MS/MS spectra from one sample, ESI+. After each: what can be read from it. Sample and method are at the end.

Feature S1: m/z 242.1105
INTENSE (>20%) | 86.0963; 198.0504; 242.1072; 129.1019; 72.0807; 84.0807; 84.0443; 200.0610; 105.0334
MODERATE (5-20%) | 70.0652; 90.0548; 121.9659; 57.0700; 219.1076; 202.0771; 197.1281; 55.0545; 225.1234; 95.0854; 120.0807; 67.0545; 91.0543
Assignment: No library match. Formula: undetermined. By mass alone: 129.1019 C6H13N2O+, 90.0548 C3H8NO2+, 86.0963 C5H12N+, 84.0807 C5H10N+, 84.0443 C4H6NO+, 72.0807 C4H10N+, 70.0652 C4H8N+, 57.0700 C4H9+, 55.0545 C4H7+. Commonly read as 86.0963 (leucine or isoleucine immonium), 84.0807 (lysine or pipecolate immonium), 84.0443 (glutamate or glutamine fragment), though other structures fit. Retention time: 1.8 min.

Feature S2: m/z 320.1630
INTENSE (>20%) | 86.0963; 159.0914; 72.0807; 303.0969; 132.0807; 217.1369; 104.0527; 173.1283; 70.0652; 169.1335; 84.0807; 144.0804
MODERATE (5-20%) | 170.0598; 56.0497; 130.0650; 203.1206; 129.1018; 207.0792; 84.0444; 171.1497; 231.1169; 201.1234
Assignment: C13H26N3O4S+; most likely C13H25N3O4S as [M+H]+. No structure assigned. Likely class: Carboxylic acids and derivatives. Estimated probability 0.82. Retention time: 0.7 min.
Fragment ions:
56.0497 = C3H6N+
70.0652 = C4H8N+
72.0807 = C4H10N+
84.0444 = C4H6NO+
84.0807 = C5H10N+
86.0963 = C5H12N+
104.0527 = C4H10NS+
129.1018 = C6H13N2O+
130.0650 = C9H8N+
132.0807 = C9H10N+
144.0804 = C10H10N+
159.0914 = C10H11N2+
169.1335 = C9H17N2O+
171.1497 = C9H19N2O+
173.1283 = C8H17N2O2+
201.1234 = C9H17N2O3+
203.1206 = C9H19N2OS+
207.0792 = C7H15N2O3S+
217.1369 = C10H21N2OS+
231.1169 = C10H19N2O2S+
Chance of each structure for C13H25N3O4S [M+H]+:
Leu-Met-Gly, CSCCC(NC(=O)C(N)CC(C)C)C(=O)NCC(=O)O 0.23
Met-Leu-Gly, CSCCC(N)C(=O)NC(CC(C)C)C(=O)NCC(=O)O 0.16
Leu-Gly-Met, CSCCC(NC(=O)CNC(=O)C(N)CC(C)C)C(=O)O 0.05
not listed 0.56

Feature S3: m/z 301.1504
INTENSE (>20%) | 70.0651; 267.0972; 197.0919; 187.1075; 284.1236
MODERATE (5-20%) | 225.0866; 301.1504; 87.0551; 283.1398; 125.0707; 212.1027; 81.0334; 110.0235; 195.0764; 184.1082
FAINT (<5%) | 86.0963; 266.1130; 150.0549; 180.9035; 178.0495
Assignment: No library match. Formula: undetermined. Precursor loses NH3 to 284.1236. By mass alone: 125.0707 C6H9N2O+, 110.0235 C5H4NO2+, 87.0551 C3H7N2O+, 81.0334 C5H5O+, 70.0651 C4H8N+. Commonly read as 70.0651 (proline immonium), though other structures fit. Retention time: 0.3 min.

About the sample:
Species: Mus musculus
Instrument: Q Exactive
Preparation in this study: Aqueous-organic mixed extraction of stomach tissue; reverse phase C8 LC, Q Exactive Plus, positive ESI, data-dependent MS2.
Material: stomach tissue
Method: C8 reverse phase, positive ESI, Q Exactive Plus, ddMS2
Study: Mice GIMap Stomach Positive
